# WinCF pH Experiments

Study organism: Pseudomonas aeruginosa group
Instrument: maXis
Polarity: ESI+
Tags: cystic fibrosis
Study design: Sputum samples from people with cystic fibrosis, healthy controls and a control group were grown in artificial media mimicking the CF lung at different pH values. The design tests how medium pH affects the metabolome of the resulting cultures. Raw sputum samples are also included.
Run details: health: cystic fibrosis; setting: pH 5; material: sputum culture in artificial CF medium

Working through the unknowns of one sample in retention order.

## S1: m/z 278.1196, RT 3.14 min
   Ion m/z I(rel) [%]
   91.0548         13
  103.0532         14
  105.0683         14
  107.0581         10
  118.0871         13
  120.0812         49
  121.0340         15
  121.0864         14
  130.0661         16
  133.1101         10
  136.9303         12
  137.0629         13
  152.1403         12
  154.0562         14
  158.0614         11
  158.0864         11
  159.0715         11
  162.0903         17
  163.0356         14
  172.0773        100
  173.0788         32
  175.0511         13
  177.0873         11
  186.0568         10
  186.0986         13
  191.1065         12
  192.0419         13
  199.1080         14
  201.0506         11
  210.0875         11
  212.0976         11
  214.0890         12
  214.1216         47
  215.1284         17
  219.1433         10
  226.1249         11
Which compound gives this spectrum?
By mass alone: 120.0812 C8H10N+, 118.0871 C5H12NO2+, 91.0548 C7H7+. Possible markers: 120.0812 (phenylalanine immonium).

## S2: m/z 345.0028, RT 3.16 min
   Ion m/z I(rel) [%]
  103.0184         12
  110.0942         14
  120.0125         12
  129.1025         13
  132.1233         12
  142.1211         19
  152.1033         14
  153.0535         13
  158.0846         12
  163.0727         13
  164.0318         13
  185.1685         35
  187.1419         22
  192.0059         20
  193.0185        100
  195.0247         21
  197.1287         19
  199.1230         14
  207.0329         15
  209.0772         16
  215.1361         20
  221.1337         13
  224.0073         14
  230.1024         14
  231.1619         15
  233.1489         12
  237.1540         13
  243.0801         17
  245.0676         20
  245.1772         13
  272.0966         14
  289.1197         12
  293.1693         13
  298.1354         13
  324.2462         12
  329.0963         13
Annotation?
By mass alone: 129.1025 C6H13N2O+.

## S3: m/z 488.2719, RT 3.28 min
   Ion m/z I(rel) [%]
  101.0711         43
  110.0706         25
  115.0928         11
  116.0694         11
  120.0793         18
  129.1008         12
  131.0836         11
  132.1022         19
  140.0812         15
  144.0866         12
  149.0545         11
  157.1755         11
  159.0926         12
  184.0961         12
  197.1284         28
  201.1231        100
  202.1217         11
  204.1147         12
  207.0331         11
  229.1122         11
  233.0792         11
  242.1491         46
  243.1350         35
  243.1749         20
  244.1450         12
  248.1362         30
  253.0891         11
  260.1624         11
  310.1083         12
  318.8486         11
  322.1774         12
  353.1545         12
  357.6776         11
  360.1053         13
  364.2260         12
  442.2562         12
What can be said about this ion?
By mass alone: 140.0812 C6H10N3O+, 132.1022 C6H14NO2+, 110.0706 C5H8N3+, 101.0711 C4H9N2O+. Possible markers: 110.0706 (histidine immonium).

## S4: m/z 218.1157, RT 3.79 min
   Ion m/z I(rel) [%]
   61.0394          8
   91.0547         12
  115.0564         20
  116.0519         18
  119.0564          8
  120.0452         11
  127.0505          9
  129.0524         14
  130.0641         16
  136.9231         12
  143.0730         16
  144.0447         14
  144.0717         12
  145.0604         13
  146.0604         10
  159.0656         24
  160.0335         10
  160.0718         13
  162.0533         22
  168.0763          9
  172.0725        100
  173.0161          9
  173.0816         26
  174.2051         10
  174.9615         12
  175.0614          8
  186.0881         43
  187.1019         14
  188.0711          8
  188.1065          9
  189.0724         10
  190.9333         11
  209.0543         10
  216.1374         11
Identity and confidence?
Precursor loses C2H6O to 172.0725, C4H8 to 162.0533. By mass alone: 91.0547 C7H7+.

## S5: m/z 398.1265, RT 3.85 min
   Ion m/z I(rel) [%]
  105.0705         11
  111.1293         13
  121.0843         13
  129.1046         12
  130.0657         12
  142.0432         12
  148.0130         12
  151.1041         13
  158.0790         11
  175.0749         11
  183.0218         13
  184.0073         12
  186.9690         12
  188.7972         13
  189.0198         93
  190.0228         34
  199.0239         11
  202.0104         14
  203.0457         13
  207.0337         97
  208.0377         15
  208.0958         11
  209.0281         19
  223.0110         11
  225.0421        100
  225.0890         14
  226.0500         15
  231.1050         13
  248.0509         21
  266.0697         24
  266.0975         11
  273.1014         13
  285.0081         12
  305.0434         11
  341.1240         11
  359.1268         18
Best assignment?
By mass alone: 130.0657 C9H8N+, 105.0705 C8H9+.

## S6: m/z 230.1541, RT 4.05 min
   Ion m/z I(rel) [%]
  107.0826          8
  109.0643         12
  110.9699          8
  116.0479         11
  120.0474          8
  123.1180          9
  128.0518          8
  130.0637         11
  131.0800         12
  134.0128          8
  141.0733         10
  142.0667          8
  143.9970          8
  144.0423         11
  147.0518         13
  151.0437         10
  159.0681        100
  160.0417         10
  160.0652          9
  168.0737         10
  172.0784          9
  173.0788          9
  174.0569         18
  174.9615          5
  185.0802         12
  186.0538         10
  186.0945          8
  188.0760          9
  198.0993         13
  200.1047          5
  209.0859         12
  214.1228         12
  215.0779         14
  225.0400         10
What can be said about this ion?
Likely formula C15H19NO ([M+H]+, ion C15H20NO+).

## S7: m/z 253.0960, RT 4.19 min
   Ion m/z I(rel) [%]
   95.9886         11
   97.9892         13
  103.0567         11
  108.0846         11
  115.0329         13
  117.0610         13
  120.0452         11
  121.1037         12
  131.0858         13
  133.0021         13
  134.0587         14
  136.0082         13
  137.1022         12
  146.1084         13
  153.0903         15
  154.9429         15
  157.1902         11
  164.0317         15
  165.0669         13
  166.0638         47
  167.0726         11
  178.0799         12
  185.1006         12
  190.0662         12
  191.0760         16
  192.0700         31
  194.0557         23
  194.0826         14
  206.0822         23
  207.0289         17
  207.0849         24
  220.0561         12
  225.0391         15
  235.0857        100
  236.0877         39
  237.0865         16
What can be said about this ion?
Precursor loses H2O to 235.0857. By mass alone: 131.0858 C10H11+.

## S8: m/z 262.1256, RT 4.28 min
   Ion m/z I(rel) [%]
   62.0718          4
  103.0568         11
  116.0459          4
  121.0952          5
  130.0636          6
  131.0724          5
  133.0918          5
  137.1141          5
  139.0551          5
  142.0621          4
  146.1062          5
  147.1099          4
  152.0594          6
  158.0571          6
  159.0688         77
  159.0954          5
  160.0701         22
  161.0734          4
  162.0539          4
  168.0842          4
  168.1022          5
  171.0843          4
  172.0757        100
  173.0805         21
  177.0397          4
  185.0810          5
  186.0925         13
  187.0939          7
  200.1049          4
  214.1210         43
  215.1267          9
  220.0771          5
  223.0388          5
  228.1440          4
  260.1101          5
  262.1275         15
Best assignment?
Best ion formula, uncertain: C15H20NOS+. Class: Quinolines and derivatives.
Annotated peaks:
  262.1275 = C15H20NOS+ (precursor)
  214.1210 = C14H16NO+ (loss of CH4S)
  172.0757 = C11H10NO+ (loss of C4H10S)
  171.0843 = C9H15OS+ (loss of C6H5N)
  168.0842 = C9H14NS+ (loss of C6H6O)
  139.0551 = C11H7+
  103.0568 = C5H11S+

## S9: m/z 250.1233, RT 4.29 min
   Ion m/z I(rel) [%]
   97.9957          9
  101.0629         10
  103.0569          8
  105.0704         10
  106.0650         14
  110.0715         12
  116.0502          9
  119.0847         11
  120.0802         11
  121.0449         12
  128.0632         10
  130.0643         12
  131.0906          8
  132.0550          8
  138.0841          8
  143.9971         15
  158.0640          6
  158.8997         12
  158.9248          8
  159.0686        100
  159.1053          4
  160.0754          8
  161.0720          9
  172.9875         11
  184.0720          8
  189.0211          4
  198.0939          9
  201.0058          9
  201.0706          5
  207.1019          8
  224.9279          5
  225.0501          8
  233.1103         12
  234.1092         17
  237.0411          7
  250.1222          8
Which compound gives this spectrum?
Ranked ion formulas (unconfirmed): C17H16NO+ (score 0.90, explains 46%). The first would be C17H15NO as [M+H]+. Assuming C17H16NO+: peaks explained: 201.0706 C16H9+, 160.0754 C10H10NO+, 130.0643 C9H8N+, 120.0802 C8H10N+, 119.0847 C9H11+, 116.0502 C8H6N+, 106.0650 C7H8N+, 105.0704 C8H9+.

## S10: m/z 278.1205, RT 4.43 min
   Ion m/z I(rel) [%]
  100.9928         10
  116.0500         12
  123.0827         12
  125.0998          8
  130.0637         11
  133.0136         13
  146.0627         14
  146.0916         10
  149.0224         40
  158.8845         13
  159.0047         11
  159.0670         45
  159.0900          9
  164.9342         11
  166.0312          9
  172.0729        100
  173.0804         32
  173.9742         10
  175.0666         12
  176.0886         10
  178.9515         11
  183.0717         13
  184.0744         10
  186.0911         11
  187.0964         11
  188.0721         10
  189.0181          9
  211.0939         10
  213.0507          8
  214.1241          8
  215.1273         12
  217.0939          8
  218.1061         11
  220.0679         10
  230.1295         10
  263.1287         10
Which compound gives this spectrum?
By mass alone: 146.0916 C5H12N3O2+, 116.0500 C8H6N+.

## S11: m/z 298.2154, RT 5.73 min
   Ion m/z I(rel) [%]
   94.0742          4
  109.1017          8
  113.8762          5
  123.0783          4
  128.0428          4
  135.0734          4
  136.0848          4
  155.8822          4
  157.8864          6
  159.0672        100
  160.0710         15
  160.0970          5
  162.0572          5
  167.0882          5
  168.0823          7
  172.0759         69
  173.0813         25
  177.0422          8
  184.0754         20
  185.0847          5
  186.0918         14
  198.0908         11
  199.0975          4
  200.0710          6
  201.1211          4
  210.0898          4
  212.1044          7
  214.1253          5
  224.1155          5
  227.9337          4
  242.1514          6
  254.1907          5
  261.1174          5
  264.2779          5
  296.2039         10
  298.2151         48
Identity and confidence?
Ranked ion formulas (unconfirmed): C20H28NO+ (score 0.75, explains 46%). The first would be C20H27NO as [M+H]+. Assuming C20H28NO+: peaks explained: 254.1907 C18H24N+, 198.0908 C13H12NO+, 186.0918 C12H12NO+, 184.0754 C12H10NO+, 172.0759 C11H10NO+, 109.1017 C8H13+.

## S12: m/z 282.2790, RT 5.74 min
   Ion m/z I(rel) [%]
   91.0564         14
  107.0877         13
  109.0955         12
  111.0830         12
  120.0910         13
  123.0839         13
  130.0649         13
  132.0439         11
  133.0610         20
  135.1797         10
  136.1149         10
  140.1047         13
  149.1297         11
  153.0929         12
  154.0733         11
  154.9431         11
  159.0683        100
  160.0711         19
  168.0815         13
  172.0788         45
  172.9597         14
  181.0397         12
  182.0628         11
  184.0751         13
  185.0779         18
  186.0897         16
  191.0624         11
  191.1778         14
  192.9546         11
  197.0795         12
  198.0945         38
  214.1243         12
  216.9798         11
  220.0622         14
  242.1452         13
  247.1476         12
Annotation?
Best ion formula, uncertain: C18H36NO+. Much of the strong signal is not assigned to this ion.

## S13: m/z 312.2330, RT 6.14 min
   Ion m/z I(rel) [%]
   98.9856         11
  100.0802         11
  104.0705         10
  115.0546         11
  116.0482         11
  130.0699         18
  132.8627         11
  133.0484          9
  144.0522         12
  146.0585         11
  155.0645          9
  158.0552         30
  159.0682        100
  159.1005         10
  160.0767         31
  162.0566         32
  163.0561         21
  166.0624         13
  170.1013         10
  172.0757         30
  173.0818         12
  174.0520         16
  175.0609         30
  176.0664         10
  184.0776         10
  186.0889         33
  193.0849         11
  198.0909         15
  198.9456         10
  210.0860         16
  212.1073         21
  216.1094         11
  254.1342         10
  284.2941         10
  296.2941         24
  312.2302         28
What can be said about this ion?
Best ion formula, uncertain: C21H30NO+. Much of the strong signal is not assigned to this ion.

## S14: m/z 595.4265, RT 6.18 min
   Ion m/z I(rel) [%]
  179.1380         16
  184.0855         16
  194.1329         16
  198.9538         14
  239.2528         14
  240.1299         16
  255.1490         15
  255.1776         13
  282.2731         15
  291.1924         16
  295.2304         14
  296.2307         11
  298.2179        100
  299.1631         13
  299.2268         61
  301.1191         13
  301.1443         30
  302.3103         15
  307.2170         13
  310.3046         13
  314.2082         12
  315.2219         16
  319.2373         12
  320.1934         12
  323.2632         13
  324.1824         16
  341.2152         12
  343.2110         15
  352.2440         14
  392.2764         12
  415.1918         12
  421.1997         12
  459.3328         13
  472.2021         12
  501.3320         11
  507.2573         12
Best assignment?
Best ion formula, uncertain: C40H55N2O2+. This ion alone may not settle the call. Much of the strong signal is not assigned to this ion.

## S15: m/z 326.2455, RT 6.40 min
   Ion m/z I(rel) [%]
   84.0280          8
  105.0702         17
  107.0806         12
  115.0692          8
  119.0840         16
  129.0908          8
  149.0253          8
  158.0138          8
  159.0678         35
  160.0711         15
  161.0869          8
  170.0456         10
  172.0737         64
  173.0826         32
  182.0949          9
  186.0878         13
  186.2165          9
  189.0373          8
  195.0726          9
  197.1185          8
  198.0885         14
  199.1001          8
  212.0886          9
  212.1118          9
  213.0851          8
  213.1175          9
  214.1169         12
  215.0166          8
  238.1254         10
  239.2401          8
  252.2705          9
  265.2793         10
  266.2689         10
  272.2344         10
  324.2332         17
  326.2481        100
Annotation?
Best ion formula, uncertain: C22H32NO+. A better scan would help confirm this.

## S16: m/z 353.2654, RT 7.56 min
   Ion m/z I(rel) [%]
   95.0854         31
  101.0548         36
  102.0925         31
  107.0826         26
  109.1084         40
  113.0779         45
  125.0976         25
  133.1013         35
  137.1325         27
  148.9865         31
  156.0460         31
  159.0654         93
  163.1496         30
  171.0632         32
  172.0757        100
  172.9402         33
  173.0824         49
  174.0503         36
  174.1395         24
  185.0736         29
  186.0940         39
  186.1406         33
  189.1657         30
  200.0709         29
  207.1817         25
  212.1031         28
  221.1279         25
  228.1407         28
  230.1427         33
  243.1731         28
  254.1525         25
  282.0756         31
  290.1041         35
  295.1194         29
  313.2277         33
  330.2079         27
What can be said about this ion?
By mass alone: 137.1325 C10H17+, 133.1013 C10H13+, 95.0854 C7H11+.
